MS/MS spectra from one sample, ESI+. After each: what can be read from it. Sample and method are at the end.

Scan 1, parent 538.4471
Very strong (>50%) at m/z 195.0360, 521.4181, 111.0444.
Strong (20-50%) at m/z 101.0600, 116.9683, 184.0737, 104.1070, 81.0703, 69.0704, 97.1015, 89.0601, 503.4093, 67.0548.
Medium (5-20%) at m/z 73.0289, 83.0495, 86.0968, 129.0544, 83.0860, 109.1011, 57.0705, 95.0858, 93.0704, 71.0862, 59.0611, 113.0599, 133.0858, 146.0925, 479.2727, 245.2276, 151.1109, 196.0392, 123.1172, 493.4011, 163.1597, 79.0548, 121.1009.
Low-mass fragments fit 146.0925 C5H12N3O2+, 133.0858 C6H13O3+, 123.1172 C9H15+, 113.0599 C6H9O2+, 111.0444 C6H7O2+, 109.1011 C8H13+, 104.1070 C5H14NO+, 101.0600 C5H9O2+, 97.1015 C7H13+, 95.0858 C7H11+, 93.0704 C7H9+, 89.0601 C4H9O2+, 86.0968 C5H12N+, 83.0860 C6H11+, 83.0495 C5H7O+, 81.0703 C6H9+, 79.0548 C6H7+, 73.0289 C3H5O2+, 71.0862 C5H11+, 69.0704 C5H9+, 67.0548 C5H7+, 59.0611 C2H7N2+, 57.0705 C4H9+. Possible markers: 104.1070 (choline), 89.0601 (polyethylene glycol unit). No confident formula. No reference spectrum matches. Eluted at 6.1 min.

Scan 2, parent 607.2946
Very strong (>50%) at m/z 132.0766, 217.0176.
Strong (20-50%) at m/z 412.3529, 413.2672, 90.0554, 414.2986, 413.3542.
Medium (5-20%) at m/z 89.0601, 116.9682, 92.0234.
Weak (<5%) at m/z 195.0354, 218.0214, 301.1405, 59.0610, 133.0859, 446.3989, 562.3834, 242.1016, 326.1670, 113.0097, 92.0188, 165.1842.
Low-mass fragments fit 90.0554 C3H8NO2+, 89.0601 C4H9O2+. No confident formula. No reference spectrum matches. Eluted at 6.0 min.

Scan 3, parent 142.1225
Very strong (>50%) at m/z 84.0813 [C5H10N+], 142.1225 [precursor].
Strong (20-50%) at m/z 58.0659 [C3H8N+].
Medium (5-20%) at m/z 72.0450 [C3H6NO+], 100.1126 [C6H14N+], 71.0611, 83.0861 [C6H11+], 60.0451 [C2H6NO+].
Weak (<5%) at m/z 100.9371, 85.0847, 69.0705, 83.0497.
Ion C8H16NO+, likely [M+H]+ of C8H15NO; structure open. (p = 0.71). Eluted at 6.0 min.

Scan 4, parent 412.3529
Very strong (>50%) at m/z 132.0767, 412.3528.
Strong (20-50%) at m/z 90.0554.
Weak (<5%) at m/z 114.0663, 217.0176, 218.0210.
Ranked ion formulas (unconfirmed): C23H46N3O3+ 0.84. Top candidate: [M+H]+ of C23H45N3O3. If C23H46N3O3+: fragment formulas: 132.0767 C4H10N3O2+, 114.0663 C4H8N3O+, 90.0554 C3H8NO2+. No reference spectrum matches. Eluted at 6.0 min.

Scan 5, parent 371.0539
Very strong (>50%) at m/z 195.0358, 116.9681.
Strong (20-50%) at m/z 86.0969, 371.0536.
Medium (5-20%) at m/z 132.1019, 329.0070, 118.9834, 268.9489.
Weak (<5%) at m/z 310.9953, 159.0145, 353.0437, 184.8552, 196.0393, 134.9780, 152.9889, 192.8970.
Likely metal adduct ion. (p = 0.78). Eluted at 6.1 min.

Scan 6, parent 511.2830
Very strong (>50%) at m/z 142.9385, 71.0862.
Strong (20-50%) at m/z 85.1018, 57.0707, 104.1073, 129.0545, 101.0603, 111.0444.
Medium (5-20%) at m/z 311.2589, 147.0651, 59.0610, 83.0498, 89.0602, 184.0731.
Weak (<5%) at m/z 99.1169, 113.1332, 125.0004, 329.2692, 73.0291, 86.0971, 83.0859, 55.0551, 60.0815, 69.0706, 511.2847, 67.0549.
Low-mass fragments fit 129.0545 C6H9O3+, 111.0444 C6H7O2+, 104.1073 C5H14NO+, 101.0603 C5H9O2+, 89.0602 C4H9O2+, 85.1018 C6H13+, 83.0498 C5H7O+, 71.0862 C5H11+, 59.0610 C2H7N2+. Possible markers: 104.1073 (choline). No confident formula. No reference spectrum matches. Eluted at 6.1 min.

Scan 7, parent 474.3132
Very strong (>50%) at m/z 401.2236 [C24H34O3P+], 457.2865 [C28H42O3P+].
Strong (20-50%) at m/z 345.1614 [C20H26O3P+].
Medium (5-20%) at m/z 289.0971, 402.2282, 458.2874.
Weak (<5%) at m/z 92.0208, 57.0706, 116.9680, 413.2668, 59.0611.
Ion formula probably C28H45NO3P+. Another ion of the same compound would help confirm this. (p = 0.64). Eluted at 6.0 min.

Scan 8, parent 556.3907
Very strong (>50%) at m/z 100.1124 [C6H14N+].
Medium (5-20%) at m/z 556.3951 [precursor], 83.0860 [C6H11+], 401.2249 [C24H34O3P+], 457.2858, 345.1616 [C20H26O3P+].
Weak (<5%) at m/z 92.0200, 87.0445, 95.0861, 67.0548, 73.0289, 81.0704, 306.2763, 89.0601, 55.0549.
Ion formula probably C34H55NO3P+. (p = 0.63). Eluted at 6.1 min.
Structure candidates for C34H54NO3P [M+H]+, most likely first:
  CC(C)(C)c1cc(C(C)(C)C)c2op(OCCCCCCN)oc3c(C(C)(C)C)cc(C(C)(C)C)cc3c2c1 0.24
  not listed 0.76

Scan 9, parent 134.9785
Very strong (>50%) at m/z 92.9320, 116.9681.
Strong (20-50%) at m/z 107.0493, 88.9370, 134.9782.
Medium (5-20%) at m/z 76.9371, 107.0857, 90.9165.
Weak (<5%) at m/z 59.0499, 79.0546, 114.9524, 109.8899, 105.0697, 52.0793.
Likely inorganic or metal-containing ion. (p = 0.80). Eluted at 6.0 min.

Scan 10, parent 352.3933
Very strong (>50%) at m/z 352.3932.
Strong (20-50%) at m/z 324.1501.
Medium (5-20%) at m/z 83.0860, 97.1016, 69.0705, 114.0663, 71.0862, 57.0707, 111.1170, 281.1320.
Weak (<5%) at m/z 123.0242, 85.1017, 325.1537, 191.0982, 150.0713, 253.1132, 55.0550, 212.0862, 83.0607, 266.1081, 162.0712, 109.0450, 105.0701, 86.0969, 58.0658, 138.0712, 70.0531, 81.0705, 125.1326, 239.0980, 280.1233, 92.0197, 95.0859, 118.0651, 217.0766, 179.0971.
Ion formula probably C24H50N+. Eluted at 6.0 min.

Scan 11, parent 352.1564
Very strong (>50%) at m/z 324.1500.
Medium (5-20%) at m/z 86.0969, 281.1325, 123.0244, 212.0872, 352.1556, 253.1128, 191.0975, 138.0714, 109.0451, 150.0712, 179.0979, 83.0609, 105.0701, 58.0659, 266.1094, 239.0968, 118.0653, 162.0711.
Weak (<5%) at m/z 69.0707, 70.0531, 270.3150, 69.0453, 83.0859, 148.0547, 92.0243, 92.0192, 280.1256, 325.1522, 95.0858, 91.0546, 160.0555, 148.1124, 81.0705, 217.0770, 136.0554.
Low-mass fragments fit 118.0653 C8H8N+, 105.0701 C8H9+, 86.0969 C5H12N+, 83.0609 C4H7N2+. Possible markers: 86.0969 (leucine or isoleucine immonium). No confident formula. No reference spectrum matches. Eluted at 6.0 min.

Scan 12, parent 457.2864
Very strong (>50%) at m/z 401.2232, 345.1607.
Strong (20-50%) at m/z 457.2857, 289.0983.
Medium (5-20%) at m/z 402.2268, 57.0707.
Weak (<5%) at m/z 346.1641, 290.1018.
Ion C28H42O3P+, likely [M+H]+ of C28H41O3P; structure open. Eluted at 6.0 min.

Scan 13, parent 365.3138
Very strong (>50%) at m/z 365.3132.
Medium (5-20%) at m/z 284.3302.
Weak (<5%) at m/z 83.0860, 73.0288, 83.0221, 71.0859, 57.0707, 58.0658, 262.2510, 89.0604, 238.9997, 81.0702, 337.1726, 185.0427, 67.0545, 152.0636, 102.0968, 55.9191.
Low-mass fragments fit 89.0604 C4H9O2+, 83.0860 C6H11+, 81.0702 C6H9+, 73.0288 C3H5O2+, 71.0859 C5H11+, 67.0545 C5H7+, 58.0658 C3H8N+. Possible markers: 89.0604 (polyethylene glycol unit). No confident formula. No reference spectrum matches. Eluted at 6.0 min.

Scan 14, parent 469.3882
Very strong (>50%) at m/z 415.3566, 433.3668.
Strong (20-50%) at m/z 85.0289 [C4H5O2+], 95.0860 [C7H11+], 69.0706 [C5H9+], 83.0862 [C6H11+], 81.0705 [C6H9+], 97.1017 [C7H13+], 100.1124, 109.1016 [C8H13+], 71.0862 [C5H11+], 57.0707 [C4H9+], 93.0704 [C7H9+], 107.0858 [C8H11+], 133.1007 [C10H13+], 67.0550 [C5H7+], 121.1016 [C9H13+].
Medium (5-20%) at m/z 119.0856 [C9H11+], 291.2318, 85.1017 [C6H13+], 135.1169 [C10H15+], 161.1321 [C12H17+], 263.2372 [C18H31O+], 434.3676, 123.1172 [C9H15+], 149.1325 [C11H17+], 105.0702 [C8H9+], 111.1166 [C8H15+], 79.0548 [C6H7+], 55.0550 [C4H7+], 416.3609, 153.1273 [C10H17O+], 147.1165 [C11H15+], 132.0767, 397.3461 [C28H45O+], 137.1326 [C10H17+].
Ion formula probably C28H53O5+. This scan alone may not settle the call. (p = 0.69). Eluted at 6.0 min.

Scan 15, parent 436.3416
Very strong (>50%) at m/z 149.0231 [C8H5O3+], 156.0766.
Strong (20-50%) at m/z 368.3155, 69.0454, 71.0862 [C5H11+], 110.0714.
Medium (5-20%) at m/z 88.0398, 167.0335 [C8H7O4+], 57.0706 [C4H9+], 95.0860 [C7H11+], 85.1017 [C6H13+], 281.2842 [C19H37O+], 369.3173, 81.0706 [C6H9+].
Weak (<5%) at m/z 322.3099, 97.1015 [C7H13+], 279.1597 [C16H23O4+], 109.1014 [C8H13+], 89.0599, 195.1225, 350.3042, 83.0858, 69.0705, 67.0549, 113.1324, 150.0265.
Ion formula probably C26H46NO4+. Class: Benzene and substituted derivatives. (p = 0.85). Eluted at 6.0 min.
Structure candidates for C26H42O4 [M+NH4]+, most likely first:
  Diisononyl phthalate, CC(C)CCCCCCOC(=O)c1ccccc1C(=O)OCCCCCCC(C)C 0.26
  Dinonyl phthalate, CCCCCCCCCOC(=O)c1ccccc1C(=O)OCCCCCCCCC 0.04
  2-(16-methylheptadecoxycarbonyl)benzoic acid, CC(C)CCCCCCCCCCCCCCCOC(=O)c1ccccc1C(=O)O 0.03
  Octyl decyl phthalate, CCCCCCCCCCOC(=O)c1ccccc1C(=O)OCCCCCCCC 0.03
  not listed 0.64

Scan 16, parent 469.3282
Very strong (>50%) at m/z 469.3280 [precursor], 100.1125.
Strong (20-50%) at m/z 57.0706 [C4H9+], 71.0861 [C5H11+].
Medium (5-20%) at m/z 415.3609, 132.0768, 83.0860 [C6H11+], 433.3622, 81.0702 [C6H9+], 69.0703 [C5H9+], 101.0602 [C5H9O2+], 59.0611, 95.0856 [C7H11+], 129.0548 [C6H9O3+], 99.0363, 67.0551 [C5H7+], 123.1167 [C9H15+], 85.1019 [C6H13+], 111.8413, 73.0292 [C3H5O2+], 273.2548, 109.1016 [C8H13+], 111.1172 [C8H15+], 189.9870.
Ion formula probably C28H46NaO4+. Another ion of the same compound would help confirm this. (p = 0.64). Eluted at 6.0 min.

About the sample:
Sample origin: Homo sapiens
MS platform: Q-Exactive MS
Study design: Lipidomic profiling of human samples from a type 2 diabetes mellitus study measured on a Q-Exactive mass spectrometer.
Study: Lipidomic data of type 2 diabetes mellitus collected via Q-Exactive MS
Keywords: metabolomics
